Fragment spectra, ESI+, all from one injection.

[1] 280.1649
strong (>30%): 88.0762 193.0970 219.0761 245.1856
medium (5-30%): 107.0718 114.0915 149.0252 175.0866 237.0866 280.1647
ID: Ion formula probably C14H22N3O3+. (p = 0.52). RT = 1.7 min.
Annotated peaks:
  280.1647 = precursor
  193.0970 = C10H13N2O2+ (C4H9NO lost)
  175.0866 = C10H11N2O+
  149.0252 = C8H5O3+
  114.0915 = C6H12NO+
  107.0718 = C4H11O3+
  88.0762 = C4H10NO+

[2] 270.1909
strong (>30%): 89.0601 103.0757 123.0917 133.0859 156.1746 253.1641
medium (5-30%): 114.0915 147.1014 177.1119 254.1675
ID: Ion formula C11H28NO6+; adduct and structure open. Likely class: Organooxygen compounds. (p = 1.00). RT = 1.7 min.
Annotated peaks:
  253.1641 = C11H25O6+ (NH3 lost)
  177.1119 = C8H17O4+ (C3H11NO2 lost)
  156.1746 = C10H22N+
  147.1014 = C7H15O3+
  133.0859 = C6H13O3+
  103.0757 = C5H11O2+
  89.0601 = C4H9O2+

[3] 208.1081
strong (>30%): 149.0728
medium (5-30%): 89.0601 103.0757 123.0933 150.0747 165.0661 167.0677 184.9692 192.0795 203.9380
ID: Likely formula C10H13N3O2 ([M+H]+, ion C10H14N3O2+). (p = 0.72). RT = 1.7 min.
Annotated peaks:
  192.0795 = C9H10N3O2+ (CH4 lost)
  165.0661 = C8H9N2O2+ (C2H5N lost)
  149.0728 = C8H9N2O+ (C2H5NO lost)
  123.0933 = C7H11N2+ (C3H3NO2 lost)
  103.0757 = C5H11O2+

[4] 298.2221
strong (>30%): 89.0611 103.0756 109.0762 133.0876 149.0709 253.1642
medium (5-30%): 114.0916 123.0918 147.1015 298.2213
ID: Ion formula probably C13H32NO6+. A better scan would help confirm this. (p = 0.74). RT = 1.7 min.
Annotated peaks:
  298.2213 = precursor
  253.1642 = C11H25O6+ (C2H7N lost)
  147.1015 = C7H15O3+
  133.0876 = C6H13O3+
  103.0756 = C5H11O2+
  89.0611 = C4H9O2+

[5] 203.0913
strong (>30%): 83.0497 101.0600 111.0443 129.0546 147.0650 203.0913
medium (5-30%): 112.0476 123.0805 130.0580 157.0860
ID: Likely formula C9H14O5 ([M+H]+, ion C9H15O5+). (p = 0.72). RT = 1.7 min.
Candidates, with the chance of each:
  6-(2,3-dihydroxypropoxy)-6-oxohexanoic acid, O=C(O)CCCCC(=O)OCC(O)CO as [M+H-H2O]+ (9%)
  6-(oxiran-2-ylmethoxy)-6-oxohexanoic acid, O=C(O)CCCCC(=O)OCC1CO1 as [M+H]+ (3%)
  O=C1CCCCC(=O)OCC(O)CO1 as [M+H]+ (in silico) (3%)
  other (85%)
Annotated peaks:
  203.0913 = precursor
  157.0860 = C8H13O3+ (CH2O2 lost)
  147.0650 = C6H11O4+ (C3H4O lost)
  129.0546 = C6H9O3+ (C3H6O2 lost)
  123.0805 = C8H11O+ (CH4O4 lost)
  111.0443 = C6H7O2+ (C3H8O3 lost)
  101.0600 = C5H9O2+
  83.0497 = C5H7O+

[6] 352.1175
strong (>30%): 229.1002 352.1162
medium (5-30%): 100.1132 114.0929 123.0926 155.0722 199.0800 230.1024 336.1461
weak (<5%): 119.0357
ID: Tentative formulas, best first: C12H22N3O7S+ (score 0.20, explains 91%). Low-mass fragments fit 123.0926 C7H11N2+, 100.1132 C6H14N+. RT = 1.7 min

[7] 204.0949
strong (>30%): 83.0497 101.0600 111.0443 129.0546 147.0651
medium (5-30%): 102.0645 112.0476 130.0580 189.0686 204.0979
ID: Ion formula C9H15O5+; adduct and structure open. The selected precursor is its M+1 isotope peak. (p = 0.98). RT = 1.7 min

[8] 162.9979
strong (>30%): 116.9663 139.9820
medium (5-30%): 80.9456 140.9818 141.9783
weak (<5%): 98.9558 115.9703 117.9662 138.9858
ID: Likely inorganic or metal-containing ion. (p = 0.80). RT = 1.7 min

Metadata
Species: Homo sapiens
Instrument: Q Exactive
Study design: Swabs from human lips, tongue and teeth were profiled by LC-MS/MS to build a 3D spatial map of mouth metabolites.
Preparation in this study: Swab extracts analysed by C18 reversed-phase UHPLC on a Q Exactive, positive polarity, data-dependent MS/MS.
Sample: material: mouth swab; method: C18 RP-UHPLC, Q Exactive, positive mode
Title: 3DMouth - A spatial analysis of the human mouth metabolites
